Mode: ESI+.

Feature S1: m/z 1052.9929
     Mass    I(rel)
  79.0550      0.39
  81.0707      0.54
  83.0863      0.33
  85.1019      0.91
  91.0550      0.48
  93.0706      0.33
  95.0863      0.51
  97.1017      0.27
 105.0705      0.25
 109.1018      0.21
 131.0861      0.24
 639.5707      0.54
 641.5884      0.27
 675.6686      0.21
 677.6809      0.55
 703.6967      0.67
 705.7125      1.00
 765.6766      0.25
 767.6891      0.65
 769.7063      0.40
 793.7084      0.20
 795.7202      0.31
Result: Ion formula probably C69H130NO5+. Retention 12.2 min. Collision energy 40.

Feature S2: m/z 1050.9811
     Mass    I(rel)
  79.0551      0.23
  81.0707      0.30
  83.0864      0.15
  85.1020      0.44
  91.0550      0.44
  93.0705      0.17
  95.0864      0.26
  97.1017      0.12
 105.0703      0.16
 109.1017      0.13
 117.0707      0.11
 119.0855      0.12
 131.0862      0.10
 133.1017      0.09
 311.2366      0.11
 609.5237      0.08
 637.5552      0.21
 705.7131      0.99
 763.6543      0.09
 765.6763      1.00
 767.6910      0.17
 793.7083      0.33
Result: Composition C69H128NO5+; not identified further. Retention 12.2 min. Collision energy 40.

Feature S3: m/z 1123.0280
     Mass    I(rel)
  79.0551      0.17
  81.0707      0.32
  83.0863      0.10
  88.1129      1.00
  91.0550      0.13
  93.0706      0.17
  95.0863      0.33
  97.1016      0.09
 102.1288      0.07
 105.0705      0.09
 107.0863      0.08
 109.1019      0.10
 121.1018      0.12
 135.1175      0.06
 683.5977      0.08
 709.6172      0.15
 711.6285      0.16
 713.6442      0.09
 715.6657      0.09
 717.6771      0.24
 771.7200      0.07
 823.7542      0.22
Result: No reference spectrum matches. No formula scored well. By mass alone: 135.1175 C10H15+, 121.1018 C9H13+, 109.1019 C8H13+, 107.0863 C8H11+, 105.0705 C8H9+, 102.1288 C6H16N+, 97.1016 C7H13+, 95.0863 C7H11+, 93.0706 C7H9+, 91.0550 C7H7+, 88.1129 C5H14N+, 83.0863 C6H11+, 81.0707 C6H9+, 79.0551 C6H7+. Retention 12.2 min. Collision energy 40.

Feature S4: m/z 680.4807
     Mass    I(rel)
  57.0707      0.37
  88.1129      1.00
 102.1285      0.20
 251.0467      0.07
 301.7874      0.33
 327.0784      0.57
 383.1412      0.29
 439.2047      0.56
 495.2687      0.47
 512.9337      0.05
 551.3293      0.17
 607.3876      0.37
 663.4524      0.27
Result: Ion formula probably C42H67NO4P+. Confidence 0.55. Retention 12.2 min. Collision energy 40.
Peaks: 495.2687 C30H40O4P+ (C12H27N lost); 439.2047 C26H32O4P+; 57.0707 C4H9+

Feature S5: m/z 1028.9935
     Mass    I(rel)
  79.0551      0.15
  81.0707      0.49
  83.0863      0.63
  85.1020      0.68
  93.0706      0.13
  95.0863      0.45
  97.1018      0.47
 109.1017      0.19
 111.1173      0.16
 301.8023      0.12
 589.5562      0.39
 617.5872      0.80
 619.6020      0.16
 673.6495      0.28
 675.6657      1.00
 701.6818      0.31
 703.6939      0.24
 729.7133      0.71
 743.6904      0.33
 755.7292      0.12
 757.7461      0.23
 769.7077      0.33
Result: Ion formula probably C67H130NO5+. Retention 12.2 min. Collision energy 40.

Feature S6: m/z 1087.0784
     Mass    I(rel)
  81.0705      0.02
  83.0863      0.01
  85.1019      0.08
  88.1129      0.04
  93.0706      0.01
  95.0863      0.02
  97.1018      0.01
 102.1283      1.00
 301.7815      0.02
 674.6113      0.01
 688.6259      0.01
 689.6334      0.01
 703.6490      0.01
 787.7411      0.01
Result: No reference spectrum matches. No formula scored well. By mass alone: 102.1283 C6H16N+, 85.1019 C6H13+. Retention 12.3 min. Collision energy 40.

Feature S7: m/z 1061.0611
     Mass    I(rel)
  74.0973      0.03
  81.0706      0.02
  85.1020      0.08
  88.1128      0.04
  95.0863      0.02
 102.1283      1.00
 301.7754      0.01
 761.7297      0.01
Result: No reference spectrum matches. No formula scored well. By mass alone: 102.1283 C6H16N+, 85.1020 C6H13+. Retention 12.3 min. Collision energy 40.

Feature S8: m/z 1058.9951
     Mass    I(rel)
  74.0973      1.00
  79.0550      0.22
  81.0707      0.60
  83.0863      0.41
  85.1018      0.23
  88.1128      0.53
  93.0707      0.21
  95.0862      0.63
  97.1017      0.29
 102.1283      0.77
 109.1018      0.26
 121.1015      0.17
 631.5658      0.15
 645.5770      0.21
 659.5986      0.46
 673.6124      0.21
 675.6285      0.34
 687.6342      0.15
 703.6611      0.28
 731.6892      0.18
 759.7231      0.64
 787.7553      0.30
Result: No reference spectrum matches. No formula scored well. By mass alone: 121.1015 C9H13+, 109.1018 C8H13+, 102.1283 C6H16N+, 97.1017 C7H13+, 95.0862 C7H11+, 93.0707 C7H9+, 88.1128 C5H14N+, 85.1018 C6H13+, 83.0863 C6H11+, 81.0707 C6H9+, 79.0550 C6H7+, 74.0973 C4H12N+. Retention 12.3 min. Collision energy 40.

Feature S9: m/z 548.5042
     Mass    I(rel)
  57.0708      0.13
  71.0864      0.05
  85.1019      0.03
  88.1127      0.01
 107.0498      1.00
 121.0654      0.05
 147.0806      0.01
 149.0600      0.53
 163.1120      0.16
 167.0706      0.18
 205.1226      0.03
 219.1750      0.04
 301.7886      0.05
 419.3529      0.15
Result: [M+NH4]+ of C35H62O3; probably Irganox 1076, CCCCCCCCCCCCCCCCCCOC(=O)CCc1cc(C(C)(C)C)c(O)c(C(C)(C)C)c1 or a near isomer. Confidence 0.82. Retention 12.3 min. Collision energy 40.
Peaks: 219.1750 C15H23O+; 167.0706 C9H11O3+; 163.1120 C11H15O+; 149.0600 C9H9O2+; 121.0654 C8H9O+; 107.0498 C7H7O+; 71.0864 C5H11+; 57.0708 C4H9+
Ranked candidates for C35H62O3 [M+NH4]+: Irganox 1076, CCCCCCCCCCCCCCCCCCOC(=O)CCc1cc(C(C)(C)C)c(O)c(C(C)(C)C)c1 82%; none of these 18%

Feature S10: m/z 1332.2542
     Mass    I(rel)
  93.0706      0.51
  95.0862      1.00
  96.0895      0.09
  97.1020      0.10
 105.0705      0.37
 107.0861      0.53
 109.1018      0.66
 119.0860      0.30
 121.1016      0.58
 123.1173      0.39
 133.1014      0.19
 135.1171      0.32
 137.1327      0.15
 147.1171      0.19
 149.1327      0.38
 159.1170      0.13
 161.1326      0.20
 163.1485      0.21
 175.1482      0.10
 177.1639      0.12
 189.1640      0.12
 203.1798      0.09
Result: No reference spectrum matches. No formula scored well. By mass alone: 123.1173 C9H15+, 121.1016 C9H13+, 119.0860 C9H11+, 109.1018 C8H13+, 107.0861 C8H11+, 105.0705 C8H9+, 97.1020 C7H13+, 95.0862 C7H11+, 93.0706 C7H9+. Retention 12.3 min. Collision energy 40.

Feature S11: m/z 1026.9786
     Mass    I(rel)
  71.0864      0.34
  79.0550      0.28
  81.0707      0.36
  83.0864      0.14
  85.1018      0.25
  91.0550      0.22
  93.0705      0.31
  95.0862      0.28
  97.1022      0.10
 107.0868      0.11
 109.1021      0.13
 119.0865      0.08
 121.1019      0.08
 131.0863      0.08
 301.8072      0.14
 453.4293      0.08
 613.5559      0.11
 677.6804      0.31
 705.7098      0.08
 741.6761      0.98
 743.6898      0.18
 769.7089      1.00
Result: Ion formula probably C67H128NO5+. Retention 12.3 min. Collision energy 40.

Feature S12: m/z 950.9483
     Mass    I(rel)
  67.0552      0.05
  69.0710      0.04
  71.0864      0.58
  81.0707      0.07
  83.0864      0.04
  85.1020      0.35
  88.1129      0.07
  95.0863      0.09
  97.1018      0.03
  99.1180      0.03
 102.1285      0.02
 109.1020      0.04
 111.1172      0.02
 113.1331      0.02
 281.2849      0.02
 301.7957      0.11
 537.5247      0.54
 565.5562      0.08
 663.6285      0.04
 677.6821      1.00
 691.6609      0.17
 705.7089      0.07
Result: Ion formula probably C61H124NO5+. Retention 12.3 min. Collision energy 40.

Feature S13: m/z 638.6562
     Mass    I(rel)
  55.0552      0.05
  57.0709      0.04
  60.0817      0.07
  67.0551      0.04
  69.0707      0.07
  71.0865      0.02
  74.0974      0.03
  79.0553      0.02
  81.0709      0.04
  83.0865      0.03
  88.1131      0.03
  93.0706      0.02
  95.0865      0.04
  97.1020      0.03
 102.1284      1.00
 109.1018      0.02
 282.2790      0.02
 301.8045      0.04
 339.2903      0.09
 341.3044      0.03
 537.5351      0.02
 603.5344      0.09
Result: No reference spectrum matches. Candidate ion formulas, none certain: C40H84N3O2+, score 0.31. By mass alone: 102.1284 C6H16N+, 69.0707 C5H9+. Retention 12.3 min. Collision energy 40.

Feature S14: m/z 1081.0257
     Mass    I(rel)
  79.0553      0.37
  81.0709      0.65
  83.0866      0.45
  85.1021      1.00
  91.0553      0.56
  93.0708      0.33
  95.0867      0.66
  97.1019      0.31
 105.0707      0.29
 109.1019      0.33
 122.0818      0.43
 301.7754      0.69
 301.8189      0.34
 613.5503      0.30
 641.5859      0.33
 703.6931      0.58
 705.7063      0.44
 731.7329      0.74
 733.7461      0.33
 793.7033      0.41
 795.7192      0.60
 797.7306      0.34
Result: Ion formula probably C71H134NO5+. This ion alone may not settle the call. Confidence 0.82. Retention 12.3 min. Collision energy 40.
Peaks: 797.7306 C52H95NO4+•; 733.7461 C49H97O3+; 731.7329 C49H95O3+; 122.0818 C4H12NO3+; 109.1019 C8H13+; 105.0707 C8H9+; 97.1019 C7H13+; 95.0867 C7H11+; 93.0708 C7H9+; 91.0553 C7H7+; 85.1021 C6H13+; 83.0866 C6H11+; 81.0709 C6H9+; 79.0553 C6H7+

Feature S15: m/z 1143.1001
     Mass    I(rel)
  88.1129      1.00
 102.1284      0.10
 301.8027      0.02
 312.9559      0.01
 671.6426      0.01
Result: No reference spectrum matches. No formula scored well. By mass alone: 102.1284 C6H16N+, 88.1129 C5H14N+. Retention 12.3 min. Collision energy 40.

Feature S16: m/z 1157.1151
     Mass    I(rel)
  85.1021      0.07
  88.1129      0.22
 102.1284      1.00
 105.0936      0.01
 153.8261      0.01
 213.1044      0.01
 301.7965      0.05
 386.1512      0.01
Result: Ion formula probably C75H146NO6+. Confidence 0.79. Retention 12.3 min. Collision energy 40.
Peaks: 85.1021 C6H13+

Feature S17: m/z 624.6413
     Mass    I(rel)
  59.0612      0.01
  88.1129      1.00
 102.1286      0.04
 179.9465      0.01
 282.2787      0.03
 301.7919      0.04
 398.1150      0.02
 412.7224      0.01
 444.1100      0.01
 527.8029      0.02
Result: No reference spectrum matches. Candidate ion formulas, none certain: C39H82N3O2+, score 0.24. By mass alone: 88.1129 C5H14N+. Retention 12.3 min. Collision energy 40.

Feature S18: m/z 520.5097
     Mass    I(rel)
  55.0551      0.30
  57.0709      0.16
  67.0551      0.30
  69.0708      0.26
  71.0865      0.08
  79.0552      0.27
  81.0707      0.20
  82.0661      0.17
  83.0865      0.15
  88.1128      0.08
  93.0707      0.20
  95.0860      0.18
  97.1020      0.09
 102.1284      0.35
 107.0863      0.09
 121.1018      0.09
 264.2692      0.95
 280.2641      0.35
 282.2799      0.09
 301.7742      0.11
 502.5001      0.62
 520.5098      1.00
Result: Composition C34H66NO2+; not identified further. Confidence 0.99. Retention 12.3 min. Collision energy 40.
Peaks: 520.5098 precursor; 502.5001 C34H64NO+ (H2O lost); 121.1018 C9H13+; 107.0863 C8H11+; 102.1284 C6H16N+; 97.1020 C7H13+; 95.0860 C7H11+; 93.0707 C7H9+; 88.1128 C5H14N+; 83.0865 C6H11+; 82.0661 C5H8N+; 81.0707 C6H9+; 79.0552 C6H7+; 71.0865 C5H11+; 69.0708 C5H9+; 67.0551 C5H7+; 57.0709 C4H9+; 55.0551 C4H7+

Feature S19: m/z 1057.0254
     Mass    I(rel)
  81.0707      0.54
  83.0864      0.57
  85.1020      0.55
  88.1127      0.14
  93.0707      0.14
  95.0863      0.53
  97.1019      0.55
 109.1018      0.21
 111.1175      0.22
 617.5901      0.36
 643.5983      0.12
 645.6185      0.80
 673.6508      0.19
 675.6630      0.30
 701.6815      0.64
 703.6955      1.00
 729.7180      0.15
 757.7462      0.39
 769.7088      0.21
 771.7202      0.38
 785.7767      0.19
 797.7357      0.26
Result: Ion formula probably C69H134NO5+. Confidence 0.74. Retention 12.3 min. Collision energy 40.
Peaks: 757.7462 C51H97O3+; 729.7180 C49H93O3+; 617.5901 C41H77O3+; 111.1175 C8H15+; 109.1018 C8H13+; 97.1019 C7H13+; 95.0863 C7H11+; 93.0707 C7H9+; 85.1020 C6H13+; 83.0864 C6H11+; 81.0707 C6H9+

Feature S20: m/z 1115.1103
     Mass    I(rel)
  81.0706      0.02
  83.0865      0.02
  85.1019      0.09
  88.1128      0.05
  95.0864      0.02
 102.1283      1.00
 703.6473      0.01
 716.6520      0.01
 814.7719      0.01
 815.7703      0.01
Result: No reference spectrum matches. No formula scored well. By mass alone: 102.1283 C6H16N+, 85.1019 C6H13+. Retention 12.3 min. Collision energy 40.

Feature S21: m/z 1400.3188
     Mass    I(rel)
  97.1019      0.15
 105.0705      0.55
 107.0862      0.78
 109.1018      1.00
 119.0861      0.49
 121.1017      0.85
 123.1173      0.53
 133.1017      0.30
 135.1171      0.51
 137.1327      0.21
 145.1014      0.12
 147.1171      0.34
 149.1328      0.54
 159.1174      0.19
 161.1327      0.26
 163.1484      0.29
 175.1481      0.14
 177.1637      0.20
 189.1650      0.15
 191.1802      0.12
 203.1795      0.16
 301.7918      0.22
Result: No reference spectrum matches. No formula scored well. By mass alone: 159.1174 C12H15+, 133.1017 C10H13+, 123.1173 C9H15+, 121.1017 C9H13+, 119.0861 C9H11+, 109.1018 C8H13+, 107.0862 C8H11+, 105.0705 C8H9+, 97.1019 C7H13+. Retention 12.3 min. Collision energy 40.

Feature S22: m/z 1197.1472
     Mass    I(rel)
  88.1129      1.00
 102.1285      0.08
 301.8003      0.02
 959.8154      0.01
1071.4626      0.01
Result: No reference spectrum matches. No formula scored well. By mass alone: 102.1285 C6H16N+, 88.1129 C5H14N+. Retention 12.3 min. Collision energy 40.

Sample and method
Species: Homo sapiens; Rickettsia parkeri
Acquired on: Thermo Q Exactive HF hybrid Orbitrap
Strain: A549
Material: A549 cells
Time: 4 days
Treatment: Rickettsia parkeri infection
Study: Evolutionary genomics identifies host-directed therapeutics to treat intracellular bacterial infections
